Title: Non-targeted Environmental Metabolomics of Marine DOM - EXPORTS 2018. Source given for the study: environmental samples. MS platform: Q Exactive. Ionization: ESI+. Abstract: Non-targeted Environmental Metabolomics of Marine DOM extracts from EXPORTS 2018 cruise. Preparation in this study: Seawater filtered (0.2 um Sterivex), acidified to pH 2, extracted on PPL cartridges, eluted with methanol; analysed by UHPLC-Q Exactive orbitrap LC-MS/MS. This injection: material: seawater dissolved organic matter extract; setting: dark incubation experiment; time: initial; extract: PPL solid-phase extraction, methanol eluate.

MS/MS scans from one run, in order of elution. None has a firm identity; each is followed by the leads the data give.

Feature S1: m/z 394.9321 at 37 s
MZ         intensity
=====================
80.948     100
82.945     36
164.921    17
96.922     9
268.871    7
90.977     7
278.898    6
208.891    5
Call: Reads as inorganic or metal-containing ion. Estimated probability 0.65.

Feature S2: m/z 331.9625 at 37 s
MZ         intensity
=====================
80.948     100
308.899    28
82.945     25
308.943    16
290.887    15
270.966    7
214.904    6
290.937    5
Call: Reads as inorganic or metal-containing ion. Estimated probability 0.65.

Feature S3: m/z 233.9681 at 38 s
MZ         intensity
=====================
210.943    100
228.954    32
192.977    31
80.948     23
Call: Reads as inorganic or metal-containing ion. Estimated probability 0.80.

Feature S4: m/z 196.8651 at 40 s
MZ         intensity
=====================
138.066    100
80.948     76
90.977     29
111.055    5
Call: Not annotated.

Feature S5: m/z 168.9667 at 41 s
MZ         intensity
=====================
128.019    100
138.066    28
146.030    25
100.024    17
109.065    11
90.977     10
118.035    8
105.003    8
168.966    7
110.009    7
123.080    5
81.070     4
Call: Not annotated.

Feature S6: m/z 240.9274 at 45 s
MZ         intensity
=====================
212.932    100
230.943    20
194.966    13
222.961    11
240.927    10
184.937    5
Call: Reads as inorganic or metal-containing ion. Estimated probability 0.80.

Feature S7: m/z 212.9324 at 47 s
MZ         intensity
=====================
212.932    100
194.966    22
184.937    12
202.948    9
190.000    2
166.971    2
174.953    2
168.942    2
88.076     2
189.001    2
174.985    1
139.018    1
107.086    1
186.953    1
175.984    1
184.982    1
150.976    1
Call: Reads as inorganic or metal-containing ion. Estimated probability 0.80.

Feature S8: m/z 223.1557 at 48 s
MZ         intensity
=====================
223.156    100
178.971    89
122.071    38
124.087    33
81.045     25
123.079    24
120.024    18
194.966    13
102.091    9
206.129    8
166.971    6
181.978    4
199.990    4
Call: Best ion formula, uncertain: C11H19N4O+. This scan alone may not settle the call.

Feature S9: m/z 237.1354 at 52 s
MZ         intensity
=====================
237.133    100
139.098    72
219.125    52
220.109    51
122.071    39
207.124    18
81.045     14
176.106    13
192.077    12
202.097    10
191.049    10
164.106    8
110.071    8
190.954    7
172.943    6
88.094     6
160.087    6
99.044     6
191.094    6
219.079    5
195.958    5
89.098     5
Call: Best ion formula, uncertain: C11H17N4O2+. This ion alone may not settle the call. Estimated probability 0.75.
Peak assignments: 81.045: C4H5N2+; 99.044: C5H7O2+; 110.071: C5H8N3+; 122.071: C6H8N3+; 139.098: C6H11N4+ (C5H6O2 lost); 160.087: C9H10N3+ (C2H7NO2 lost); 164.106: C8H12N4+•; 192.077: C9H10N3O2+ (C2H7N lost); 202.097: C11H12N3O+ (H2O + NH3 lost); 207.124: C10H15N4O+ (CH2O lost); 220.109: C11H14N3O2+ (NH3 lost); 237.133: C11H17N4O2+ (precursor)

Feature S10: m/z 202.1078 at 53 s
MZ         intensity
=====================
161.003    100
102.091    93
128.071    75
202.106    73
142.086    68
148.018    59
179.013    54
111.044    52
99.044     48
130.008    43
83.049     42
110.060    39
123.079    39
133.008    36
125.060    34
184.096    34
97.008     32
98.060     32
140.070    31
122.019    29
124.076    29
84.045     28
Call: Best ion formula, uncertain: C9H16NO4+. Estimated probability 0.72.
Peak assignments: 83.049: C5H7O+; 84.045: C4H6NO+; 98.060: C5H8NO+; 99.044: C5H7O2+; 102.091: C5H12NO+; 110.060: C6H8NO+ (C3H8O3 lost); 111.044: C6H7O2+ (C3H9NO2 lost); 124.076: C7H10NO+ (C2H6O3 lost); 125.060: C7H9O2+ (C2H7NO2 lost); 128.071: C6H10NO2+ (C3H6O2 lost); 140.070: C7H10NO2+ (C2H6O2 lost); 142.086: C7H12NO2+ (C2H4O2 lost); 184.096: C9H14NO3+ (H2O lost); 202.106: C9H16NO4+ (precursor)

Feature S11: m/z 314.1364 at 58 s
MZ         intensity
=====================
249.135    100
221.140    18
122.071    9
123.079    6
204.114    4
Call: Best ion formula, uncertain: C16H21NNaO4+. This ion alone may not settle the call.

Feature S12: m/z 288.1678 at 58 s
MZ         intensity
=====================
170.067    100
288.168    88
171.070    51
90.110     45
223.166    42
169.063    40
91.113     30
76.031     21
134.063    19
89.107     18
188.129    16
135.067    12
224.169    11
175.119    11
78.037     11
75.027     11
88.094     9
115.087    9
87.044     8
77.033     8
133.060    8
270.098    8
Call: Fragments with one fitting formula: 87.044 C4H7O2+.

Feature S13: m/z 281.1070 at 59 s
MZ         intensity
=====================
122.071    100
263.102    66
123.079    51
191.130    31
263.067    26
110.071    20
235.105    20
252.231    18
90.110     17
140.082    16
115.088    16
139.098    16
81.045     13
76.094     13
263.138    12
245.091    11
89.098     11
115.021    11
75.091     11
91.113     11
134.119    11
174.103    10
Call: Fragments with one fitting formula: 140.082 C6H10N3O+, 139.098 C6H11N4+, 122.071 C6H8N3+, 110.071 C5H8N3+, 81.045 C4H5N2+.

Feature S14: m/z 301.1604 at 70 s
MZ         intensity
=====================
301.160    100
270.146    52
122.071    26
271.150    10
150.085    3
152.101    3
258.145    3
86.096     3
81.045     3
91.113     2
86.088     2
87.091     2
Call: Fragments with one fitting formula: 122.071 C6H8N3+, 86.096 C5H12N+, 81.045 C4H5N2+.

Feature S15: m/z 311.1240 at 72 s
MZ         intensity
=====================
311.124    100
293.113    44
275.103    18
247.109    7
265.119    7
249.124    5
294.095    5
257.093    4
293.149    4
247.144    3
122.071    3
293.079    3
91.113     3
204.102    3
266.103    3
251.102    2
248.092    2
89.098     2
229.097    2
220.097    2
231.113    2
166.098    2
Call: Ion C14H19N2O6+, likely [M+H]+ of C14H18N2O6; structure open. Estimated probability 0.85.
Peak assignments: 204.102: C12H14NO2+; 220.097: C12H14NO3+ (C2H5NO3 lost); 229.097: C13H13N2O2+ (CH6O4 lost); 231.113: C13H15N2O2+ (CH4O4 lost); 247.109: C13H15N2O3+ (CH2O2 + H2O lost); 248.092: C13H14NO4+ (CH5NO2 lost); 249.124: C13H17N2O3+ (CH2O3 lost); 251.102: C12H15N2O4+ (C2H4O2 lost); 265.119: C13H17N2O4+ (CH2O2 lost); 266.103: C13H16NO5+ (CH3NO lost); 275.103: C14H15N2O4+ (2 H2O lost); 293.113: C14H17N2O5+ (H2O lost); 311.124: C14H19N2O6+ (precursor)

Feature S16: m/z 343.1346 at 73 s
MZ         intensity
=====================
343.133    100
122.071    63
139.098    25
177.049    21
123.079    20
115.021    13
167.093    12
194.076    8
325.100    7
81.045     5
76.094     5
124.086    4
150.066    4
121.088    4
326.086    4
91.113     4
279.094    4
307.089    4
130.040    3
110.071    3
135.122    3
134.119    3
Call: Fragments with one fitting formula: 167.093 C7H11N4O+, 139.098 C6H11N4+, 130.040 C7H4N3+, 122.071 C6H8N3+, 110.071 C5H8N3+, 81.045 C4H5N2+.

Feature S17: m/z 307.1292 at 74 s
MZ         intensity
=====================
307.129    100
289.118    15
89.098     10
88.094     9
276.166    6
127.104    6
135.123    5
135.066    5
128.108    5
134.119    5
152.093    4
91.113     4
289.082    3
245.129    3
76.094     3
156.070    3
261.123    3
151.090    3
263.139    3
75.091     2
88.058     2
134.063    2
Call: Best ion formula, uncertain: C15H19N2O5+.

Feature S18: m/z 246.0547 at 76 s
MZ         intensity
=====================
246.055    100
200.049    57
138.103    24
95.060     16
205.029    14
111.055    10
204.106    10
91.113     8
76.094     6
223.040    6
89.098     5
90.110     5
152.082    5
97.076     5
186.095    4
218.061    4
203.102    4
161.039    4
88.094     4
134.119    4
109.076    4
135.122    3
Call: Best ion formula, uncertain: C8H12N3O4S+. Estimated probability 0.84.
Peak assignments: 95.060: C5H7N2+; 97.076: C5H9N2+; 109.076: C6H9N2+; 111.055: C5H7N2O+; 138.103: C7H12N3+; 152.082: C7H10N3O+ (CH2O3S lost); 200.049: C7H10N3O2S+ (CH2O2 lost); 205.029: C6H9N2O4S+ (C2H3N lost); 246.055: C8H12N3O4S+ (precursor)

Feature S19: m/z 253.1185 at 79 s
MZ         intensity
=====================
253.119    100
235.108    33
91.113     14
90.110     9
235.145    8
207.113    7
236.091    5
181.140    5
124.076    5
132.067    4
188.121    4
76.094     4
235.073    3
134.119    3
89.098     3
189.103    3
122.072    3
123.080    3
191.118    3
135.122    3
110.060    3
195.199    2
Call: Best ion formula, uncertain: C12H17N2O4+.

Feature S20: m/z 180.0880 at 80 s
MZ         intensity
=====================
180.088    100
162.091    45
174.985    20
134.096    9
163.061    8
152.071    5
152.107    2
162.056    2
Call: Best ion formula, uncertain: C7H10N5O+. This scan alone may not settle the call.

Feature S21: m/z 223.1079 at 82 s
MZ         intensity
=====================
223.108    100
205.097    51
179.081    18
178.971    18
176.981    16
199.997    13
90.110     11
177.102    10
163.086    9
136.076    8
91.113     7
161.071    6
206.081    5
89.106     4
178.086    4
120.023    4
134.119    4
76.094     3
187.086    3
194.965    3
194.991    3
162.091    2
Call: Ion C11H15N2O3+, likely [M+H]+ of C11H14N2O3; structure open. Estimated probability 0.71.
Peak assignments: 136.076: C8H10NO+ (C3H5NO2 lost); 161.071: C9H9N2O+ (C2H6O2 lost); 162.091: C10H12NO+ (CH3NO2 lost); 163.086: C9H11N2O+ (C2H4O2 lost); 177.102: C10H13N2O+ (CH2O2 lost); 178.086: C10H12NO2+ (CH3NO lost); 179.081: C9H11N2O2+ (C2H4O lost); 187.086: C11H11N2O+ (2 H2O lost); 205.097: C11H13N2O2+ (H2O lost); 206.081: C11H12NO3+ (NH3 lost); 223.108: C11H15N2O3+ (precursor)

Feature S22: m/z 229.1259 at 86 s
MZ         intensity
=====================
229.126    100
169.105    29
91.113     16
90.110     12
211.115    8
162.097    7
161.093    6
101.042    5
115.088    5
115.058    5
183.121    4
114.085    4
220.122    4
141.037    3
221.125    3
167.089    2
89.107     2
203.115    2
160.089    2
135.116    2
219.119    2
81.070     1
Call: Best ion formula, uncertain: C12H21O2S+.
